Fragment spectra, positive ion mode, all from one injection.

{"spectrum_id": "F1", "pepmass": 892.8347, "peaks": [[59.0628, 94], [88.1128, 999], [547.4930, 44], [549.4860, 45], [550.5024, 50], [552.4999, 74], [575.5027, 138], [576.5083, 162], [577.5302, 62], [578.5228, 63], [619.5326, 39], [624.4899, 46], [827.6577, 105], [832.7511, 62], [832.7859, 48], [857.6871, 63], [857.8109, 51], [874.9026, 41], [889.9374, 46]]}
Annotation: Tentative composition C56H110NO6+. A better scan would help confirm this. Elutes at 10.3 min.
Assigned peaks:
- m/z 547.4930 C32H67O6+
- m/z 549.4860 C35H65O4+
- m/z 552.4999 C34H66NO4+
- m/z 576.5083 C37H68O4+•

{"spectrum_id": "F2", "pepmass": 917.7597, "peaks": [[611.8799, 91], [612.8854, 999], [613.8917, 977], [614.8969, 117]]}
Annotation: Tentative composition C58H102NaO6+. Another ion of the same compound would help confirm this. Some main peaks are unassigned, so the spectrum may be mixed. Elutes at 10.4 min.

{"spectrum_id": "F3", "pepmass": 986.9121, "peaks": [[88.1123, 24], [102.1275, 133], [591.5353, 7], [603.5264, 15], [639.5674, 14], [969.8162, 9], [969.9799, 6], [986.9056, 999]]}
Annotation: Tentative composition C63H120NO6+. Elutes at 10.6 min.
Assigned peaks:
- m/z 591.5353 C38H71O4+
- m/z 986.9056 C63H120NO6+ (precursor)

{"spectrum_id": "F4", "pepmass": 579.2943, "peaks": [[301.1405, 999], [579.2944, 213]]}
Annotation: Tentative composition C32H44NaO8+. A better scan would help confirm this. Elutes at 10.7 min.
Assigned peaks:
- m/z 301.1405 C16H22NaO4+
- m/z 579.2944 C32H44NaO8+ (precursor)

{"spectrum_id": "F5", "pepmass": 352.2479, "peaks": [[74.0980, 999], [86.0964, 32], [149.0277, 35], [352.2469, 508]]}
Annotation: The ion is C20H34NO4+. A better scan would help confirm this. Elutes at 10.7 min.

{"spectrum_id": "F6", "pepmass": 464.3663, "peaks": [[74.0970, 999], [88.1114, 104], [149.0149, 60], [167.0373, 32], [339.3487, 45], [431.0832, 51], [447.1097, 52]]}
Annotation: By mass alone: 88.1114 C5H14N+, 74.0970 C4H12N+. Formula: undetermined. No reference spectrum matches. Elutes at 11.0 min.

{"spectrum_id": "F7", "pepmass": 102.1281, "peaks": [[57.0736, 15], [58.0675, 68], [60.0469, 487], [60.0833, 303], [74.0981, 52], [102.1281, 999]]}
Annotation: Tentative composition C6H16N+. Elutes at 11.0 min.

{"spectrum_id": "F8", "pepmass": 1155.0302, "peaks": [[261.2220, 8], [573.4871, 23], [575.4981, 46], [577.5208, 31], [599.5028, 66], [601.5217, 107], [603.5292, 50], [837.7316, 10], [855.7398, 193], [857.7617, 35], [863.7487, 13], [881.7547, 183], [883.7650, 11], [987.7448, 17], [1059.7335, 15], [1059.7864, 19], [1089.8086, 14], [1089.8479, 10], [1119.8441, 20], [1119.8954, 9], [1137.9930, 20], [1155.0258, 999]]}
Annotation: [M+NH4]+ of C73H132O8; a weak lead is CCCCCC=CCC=CCCCCCCCC(=O)OCC(COC(=O)CCCCCCCC=CCC=CCCCCC)OC(=O)CCCCCC(CCCCCCCCCCC)OC(=O)CCCCCCCCCCCCCCC or something close to it. Class: Glycerolipids. Elutes at 11.1 min.
Candidates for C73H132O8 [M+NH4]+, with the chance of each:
- CCCCCC=CCC=CCCCCCCCC(=O)OCC(COC(=O)CCCCCCCC=CCC=CCCCCC)OC(=O)CCCCCCCC(CCCCCCCCC)OC(=O)CCCCCCCCCCCCCCC: 22%
- CCCCCC=CCC=CCCCCCCCC(=O)OCC(COC(=O)CCCCCCCC=CCC=CCCCCC)OC(=O)CCCCCC(CCCCCCCCCCC)OC(=O)CCCCCCCCCCCCCCC: 18%
- CCCCCC=CCC=CCCCCCCCC(=O)OCC(COC(=O)CCCCCCCC=CCC=CCCCCC)OC(=O)CCCC(CCCCCCCCCCCCC)OC(=O)CCCCCCCCCCCCCCC: 13%
- something else: 47%
Assigned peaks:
- m/z 261.2220 C18H29O+
- m/z 837.7316 C55H97O5+
- m/z 855.7398 C55H99O6+
- m/z 857.7617 C55H101O6+
- m/z 881.7547 C57H101O6+
- m/z 1137.9930 C73H133O8+ loss of NH3
- m/z 1155.0258 C73H136NO8+ (precursor)

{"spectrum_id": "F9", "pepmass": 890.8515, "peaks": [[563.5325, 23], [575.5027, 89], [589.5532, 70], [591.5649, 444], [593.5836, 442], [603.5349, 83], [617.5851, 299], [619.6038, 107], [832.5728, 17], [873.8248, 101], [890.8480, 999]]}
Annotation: The ion is C57H112NO5+. Class: Glycerolipids. Elutes at 11.2 min.
Assigned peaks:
- m/z 589.5532 C39H73O3+
- m/z 593.5836 C39H77O3+
- m/z 617.5851 C41H77O3+
- m/z 619.6038 C41H79O3+
- m/z 873.8248 C57H109O5+ loss of NH3
- m/z 890.8480 C57H112NO5+ (precursor)

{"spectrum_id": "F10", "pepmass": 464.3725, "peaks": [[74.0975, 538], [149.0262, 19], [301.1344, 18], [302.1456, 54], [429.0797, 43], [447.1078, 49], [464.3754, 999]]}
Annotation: Tentative composition C28H50NO4+. A better scan would help confirm this. Elutes at 11.2 min.
Assigned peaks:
- m/z 74.0975 C4H12N+
- m/z 464.3754 C28H50NO4+ (precursor)

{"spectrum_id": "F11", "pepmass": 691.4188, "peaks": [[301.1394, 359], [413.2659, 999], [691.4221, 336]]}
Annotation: Tentative composition C40H60NaO8+. Elutes at 11.2 min.
Assigned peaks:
- m/z 301.1394 C16H22NaO4+
- m/z 691.4221 C40H60NaO8+ (precursor)

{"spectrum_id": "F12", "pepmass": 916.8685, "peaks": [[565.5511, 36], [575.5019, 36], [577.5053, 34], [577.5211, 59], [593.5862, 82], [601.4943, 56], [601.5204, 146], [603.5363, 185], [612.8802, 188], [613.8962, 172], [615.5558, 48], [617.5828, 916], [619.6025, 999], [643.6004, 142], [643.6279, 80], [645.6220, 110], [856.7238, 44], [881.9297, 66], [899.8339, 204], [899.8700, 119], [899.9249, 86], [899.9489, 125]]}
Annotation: Tentative composition C59H114NO5+. Elutes at 11.2 min.
Assigned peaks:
- m/z 577.5211 C37H69O4+
- m/z 593.5862 C39H77O3+
- m/z 603.5363 C39H71O4+
- m/z 617.5828 C41H77O3+
- m/z 619.6025 C41H79O3+
- m/z 643.6004 C43H79O3+
- m/z 645.6220 C43H81O3+
- m/z 899.8700 C59H113NO4+•

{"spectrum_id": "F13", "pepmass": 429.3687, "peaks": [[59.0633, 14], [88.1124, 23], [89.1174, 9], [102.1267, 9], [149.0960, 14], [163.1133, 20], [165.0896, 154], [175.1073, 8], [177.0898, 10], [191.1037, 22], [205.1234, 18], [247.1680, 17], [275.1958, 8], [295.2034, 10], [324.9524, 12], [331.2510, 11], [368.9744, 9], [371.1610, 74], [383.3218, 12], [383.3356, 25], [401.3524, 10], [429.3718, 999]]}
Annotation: By mass alone: 102.1267 C6H16N+, 88.1124 C5H14N+. Formula: undetermined. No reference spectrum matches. Elutes at 11.3 min.

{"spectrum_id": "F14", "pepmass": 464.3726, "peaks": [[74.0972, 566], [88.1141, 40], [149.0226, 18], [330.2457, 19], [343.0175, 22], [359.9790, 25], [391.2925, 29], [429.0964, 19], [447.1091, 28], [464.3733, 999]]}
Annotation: Tentative composition C28H50NO4+. Class: Steroids and steroid derivatives. A better scan would help confirm this. Elutes at 11.6 min.
Assigned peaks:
- m/z 74.0972 C4H12N+
- m/z 464.3733 C28H50NO4+ (precursor)

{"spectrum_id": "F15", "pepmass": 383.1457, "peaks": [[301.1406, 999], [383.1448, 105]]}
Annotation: Tentative composition C20H24NaO6+. Elutes at 11.8 min.
Assigned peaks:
- m/z 301.1406 C16H22NaO4+ loss of C4H2O2
- m/z 383.1448 C20H24NaO6+ (precursor)

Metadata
Source: Mus musculus
Study design: Tibialis anterior muscle from wild type mice and mdx/mTR mice, a model of muscular dystrophy, was profiled by metabolomics and shotgun lipidomics. The two genotype groups (6 mice each) are compared.
Material: tibialis anterior skeletal muscle
Genotype: mdx/mTR mutant
Method: positive mode
Health: muscular dystrophy model
Study: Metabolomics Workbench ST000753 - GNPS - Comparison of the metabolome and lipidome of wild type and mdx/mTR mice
